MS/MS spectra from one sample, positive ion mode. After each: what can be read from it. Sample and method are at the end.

{"spectrum": "F1", "prec_mz": 657.2538, "mz_array": [137.0611, 161.1040, 167.0738, 175.0747, 177.0897, 181.0493, 182.0494, 183.0629, 184.0711, 233.1511, 235.0616, 235.0945, 279.0854, 283.0775, 325.0872, 337.1582, 343.0695, 343.0967, 349.1961, 381.1929, 415.1400, 655.3232], "intensity_array": [5, 5, 6, 6, 7, 100, 11, 7, 19, 6, 6, 6, 5, 9, 6, 6, 6, 6, 6, 6, 8, 6], "assignment": ["", "", "", "C11H11O2+", "", "C9H9O4+", "", "", "", "", "C12H11O5+", "", "C14H15O6+", "", "C22H13O3+", "C25H21O+", "", "C22H15O4+", "C27H25+", "C20H29O7+", "C22H23O8+", ""]}
Ion formula probably C34H41O13+. It comes off at 3.7 min.

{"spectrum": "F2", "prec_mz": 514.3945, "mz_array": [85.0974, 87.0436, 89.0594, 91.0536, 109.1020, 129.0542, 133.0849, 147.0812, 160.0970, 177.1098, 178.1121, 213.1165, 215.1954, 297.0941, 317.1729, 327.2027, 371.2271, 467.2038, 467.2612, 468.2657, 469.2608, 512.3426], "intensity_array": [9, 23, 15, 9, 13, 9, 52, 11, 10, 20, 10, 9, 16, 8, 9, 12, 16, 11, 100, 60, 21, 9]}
Ion formula probably C25H56NO9+. Some main peaks are unassigned, so the spectrum may be mixed. It comes off at 5.5 min.

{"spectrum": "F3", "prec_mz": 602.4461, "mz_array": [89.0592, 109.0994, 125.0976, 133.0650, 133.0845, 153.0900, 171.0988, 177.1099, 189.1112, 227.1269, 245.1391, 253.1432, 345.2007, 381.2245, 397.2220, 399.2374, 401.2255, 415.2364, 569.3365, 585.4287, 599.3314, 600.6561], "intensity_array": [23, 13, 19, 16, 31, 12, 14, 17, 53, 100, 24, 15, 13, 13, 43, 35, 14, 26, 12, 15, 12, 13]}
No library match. Formula: undetermined. By mass alone: 89.0592 C4H9O2+. Possible markers: 89.0592 (polyethylene glycol unit). It comes off at 5.6 min.

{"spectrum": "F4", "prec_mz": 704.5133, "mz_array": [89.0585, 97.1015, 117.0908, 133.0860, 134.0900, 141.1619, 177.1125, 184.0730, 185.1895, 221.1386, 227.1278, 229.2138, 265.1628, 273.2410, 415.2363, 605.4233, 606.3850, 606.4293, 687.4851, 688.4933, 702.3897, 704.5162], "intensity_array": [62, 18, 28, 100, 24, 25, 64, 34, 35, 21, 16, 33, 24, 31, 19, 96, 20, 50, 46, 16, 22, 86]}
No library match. Formula: undetermined. Precursor loses NH3 to 687.4851. By mass alone: 97.1015 C7H13+. It comes off at 5.9 min.

{"spectrum": "F5", "prec_mz": 708.4890, "mz_array": [87.0438, 89.0588, 121.0641, 133.0856, 147.0809, 163.1114, 165.0911, 177.1117, 191.1074, 193.1220, 209.1153, 221.1388, 233.1899, 234.1914, 259.2065, 277.2159, 278.2201, 321.2398, 365.1341, 691.4592, 692.4634, 708.4881], "intensity_array": [9, 18, 20, 57, 24, 11, 27, 23, 13, 9, 16, 13, 82, 16, 17, 100, 19, 15, 7, 21, 10, 31], "assignment": ["C4H7O2+", "C4H9O2+", "C8H9O+", "C6H13O3+", "C10H11O+", "C11H15O+", "C10H13O2+", "C8H17O4+", "C12H15O2+", "C12H17O2+", "", "C10H21O5+", "C16H25O+", "", "C18H27O+", "C18H29O2+", "", "", "", "C36H67O12+ loss of NH3", "", "C36H70NO12+ (precursor)"]}
Ion C36H70NO12+, likely [M+NH4]+ of C36H66O12; structure open. It comes off at 6.0 min.
Candidates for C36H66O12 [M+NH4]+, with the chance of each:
Octoxynol-11, CC(C)(C)CC(C)(C)c1ccc(OCCOCCOCCOCCOCCOCCOCCOCCOCCOCCOCCO)cc1, p=0.44
CCCCCCCCc1ccc(OCCOCCOCCOCCOCCOCCOCCOCCOCCOCCOCCO)cc1, p=0.20
something else, p=0.36

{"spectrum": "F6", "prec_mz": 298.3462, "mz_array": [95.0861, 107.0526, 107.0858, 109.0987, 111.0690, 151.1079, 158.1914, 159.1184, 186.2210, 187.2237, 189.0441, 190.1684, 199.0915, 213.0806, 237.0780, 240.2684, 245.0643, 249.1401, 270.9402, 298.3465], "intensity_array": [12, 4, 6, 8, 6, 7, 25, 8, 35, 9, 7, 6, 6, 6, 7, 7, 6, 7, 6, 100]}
Ion formula probably C20H44N+. It comes off at 6.1 min.

{"spectrum": "F7", "prec_mz": 762.5563, "mz_array": [85.0981, 87.0433, 89.0592, 117.0906, 131.0715, 133.0863, 155.1794, 177.1132, 184.0739, 199.2053, 219.1232, 221.1412, 227.1283, 243.2336, 287.2573, 415.2532, 745.5258, 746.5383, 759.4380, 759.4803, 760.4476, 762.5568], "intensity_array": [12, 14, 44, 16, 18, 100, 16, 55, 14, 16, 13, 22, 21, 28, 16, 12, 35, 15, 14, 16, 12, 45], "assignment": ["", "C4H7O2+", "C4H9O2+", "C6H13O2+", "", "C6H13O3+", "C11H23+", "C8H17O4+", "C9H12O4+•", "C13H27O+", "C10H19O5+", "C13H19NO2+•", "C12H19O4+", "", "C17H35O3+", "C18H39O10+", "", "", "", "", "", "C37H80NO14+ (precursor)"]}
Ion formula probably C37H80NO14+. It comes off at 6.2 min.

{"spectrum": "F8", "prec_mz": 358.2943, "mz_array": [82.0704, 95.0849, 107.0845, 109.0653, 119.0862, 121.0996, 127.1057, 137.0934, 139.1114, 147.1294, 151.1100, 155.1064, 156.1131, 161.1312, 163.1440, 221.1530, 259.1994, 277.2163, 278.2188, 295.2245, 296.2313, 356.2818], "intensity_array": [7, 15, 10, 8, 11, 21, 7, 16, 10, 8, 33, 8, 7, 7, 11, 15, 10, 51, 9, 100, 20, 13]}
Ion formula C20H40NO4+; adduct and structure open. It comes off at 6.6 min.

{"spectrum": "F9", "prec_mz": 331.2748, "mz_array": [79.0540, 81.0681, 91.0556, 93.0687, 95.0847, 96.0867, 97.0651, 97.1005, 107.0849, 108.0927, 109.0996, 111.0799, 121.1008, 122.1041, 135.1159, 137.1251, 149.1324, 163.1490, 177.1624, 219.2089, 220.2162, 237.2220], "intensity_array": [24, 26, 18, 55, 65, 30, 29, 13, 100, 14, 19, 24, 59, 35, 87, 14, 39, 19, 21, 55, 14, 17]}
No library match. Candidate ion formulas, none certain: C21H35N2O+ 0.42. By mass alone: 163.1490 C12H19+, 149.1324 C11H17+, 121.1008 C9H13+, 107.0849 C8H11+, 97.1005 C7H13+, 97.0651 C6H9O+, 79.0540 C6H7+. It comes off at 6.7 min.

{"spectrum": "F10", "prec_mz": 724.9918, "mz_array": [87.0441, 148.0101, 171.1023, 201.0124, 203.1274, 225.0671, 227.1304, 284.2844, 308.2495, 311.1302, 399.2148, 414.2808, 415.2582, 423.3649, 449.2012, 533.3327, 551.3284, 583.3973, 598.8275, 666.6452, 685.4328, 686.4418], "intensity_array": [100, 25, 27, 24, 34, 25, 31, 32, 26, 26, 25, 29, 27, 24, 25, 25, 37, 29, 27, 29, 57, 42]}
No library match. Formula: undetermined. By mass alone: 171.1023 C9H15O3+, 87.0441 C4H7O2+. It comes off at 8.4 min.

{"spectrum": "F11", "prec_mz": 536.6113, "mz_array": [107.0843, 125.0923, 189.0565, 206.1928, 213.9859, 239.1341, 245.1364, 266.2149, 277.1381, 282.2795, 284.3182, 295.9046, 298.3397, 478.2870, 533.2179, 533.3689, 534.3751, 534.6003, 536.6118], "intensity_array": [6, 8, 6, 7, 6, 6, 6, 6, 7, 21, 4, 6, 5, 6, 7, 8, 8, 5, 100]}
Ion formula probably C37H78N+. This scan alone may not settle the call. It comes off at 8.4 min.

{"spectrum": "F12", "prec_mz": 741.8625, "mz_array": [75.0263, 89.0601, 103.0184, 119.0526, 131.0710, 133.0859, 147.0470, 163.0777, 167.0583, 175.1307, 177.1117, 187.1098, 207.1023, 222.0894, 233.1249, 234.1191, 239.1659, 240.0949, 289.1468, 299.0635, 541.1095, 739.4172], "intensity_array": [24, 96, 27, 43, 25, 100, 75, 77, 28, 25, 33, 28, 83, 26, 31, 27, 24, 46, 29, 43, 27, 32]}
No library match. Formula: undetermined. By mass alone: 131.0710 C6H11O3+, 89.0601 C4H9O2+. Possible markers: 89.0601 (polyethylene glycol unit). It comes off at 8.6 min.

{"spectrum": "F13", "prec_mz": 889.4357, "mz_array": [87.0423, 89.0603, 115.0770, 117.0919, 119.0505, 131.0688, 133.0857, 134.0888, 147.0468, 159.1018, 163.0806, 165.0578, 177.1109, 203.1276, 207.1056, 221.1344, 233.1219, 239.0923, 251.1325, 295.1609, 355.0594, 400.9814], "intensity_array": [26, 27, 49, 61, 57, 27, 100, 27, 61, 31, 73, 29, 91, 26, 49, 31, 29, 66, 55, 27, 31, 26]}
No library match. Formula: undetermined. By mass alone: 117.0919 C6H13O2+, 89.0603 C4H9O2+. Possible markers: 89.0603 (polyethylene glycol unit). It comes off at 8.9 min.

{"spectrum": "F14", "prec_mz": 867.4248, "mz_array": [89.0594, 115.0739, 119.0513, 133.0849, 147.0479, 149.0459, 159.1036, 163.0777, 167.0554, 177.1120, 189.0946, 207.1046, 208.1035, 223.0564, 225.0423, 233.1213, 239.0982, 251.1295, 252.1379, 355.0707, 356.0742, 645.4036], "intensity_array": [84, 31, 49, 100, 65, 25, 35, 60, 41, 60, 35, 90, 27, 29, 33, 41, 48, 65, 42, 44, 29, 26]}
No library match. Formula: undetermined. By mass alone: 89.0594 C4H9O2+. Possible markers: 89.0594 (polyethylene glycol unit). It comes off at 9.0 min.

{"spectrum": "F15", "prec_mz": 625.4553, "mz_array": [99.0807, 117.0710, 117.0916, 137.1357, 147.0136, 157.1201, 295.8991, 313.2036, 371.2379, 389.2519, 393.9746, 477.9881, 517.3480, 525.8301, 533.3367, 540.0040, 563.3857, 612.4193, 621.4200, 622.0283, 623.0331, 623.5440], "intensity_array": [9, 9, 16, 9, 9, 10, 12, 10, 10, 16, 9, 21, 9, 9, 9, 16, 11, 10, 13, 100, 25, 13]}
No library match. Formula: undetermined. By mass alone: 117.0916 C6H13O2+, 117.0710 C9H9+. It comes off at 9.2 min.

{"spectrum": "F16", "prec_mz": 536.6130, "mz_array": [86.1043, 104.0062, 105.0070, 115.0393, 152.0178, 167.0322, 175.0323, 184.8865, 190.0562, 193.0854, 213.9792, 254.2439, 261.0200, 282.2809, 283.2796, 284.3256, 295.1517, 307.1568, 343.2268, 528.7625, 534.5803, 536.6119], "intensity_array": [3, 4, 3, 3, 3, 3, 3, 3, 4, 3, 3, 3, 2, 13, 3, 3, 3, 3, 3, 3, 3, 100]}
Ion formula probably C37H78N+. It comes off at 9.6 min.

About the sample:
Organism: Homo sapiens
Mass spectrometer: maXis
This injection: extract: methanol 100%; material: face skin swab; clinical group: transplant recipients, chronic illness; side: Left; method: reverse phase C18, ESI positive, maXis Impact HD; time: clinic visit; treatment: immunosuppressant therapy after organ transplant
Dataset: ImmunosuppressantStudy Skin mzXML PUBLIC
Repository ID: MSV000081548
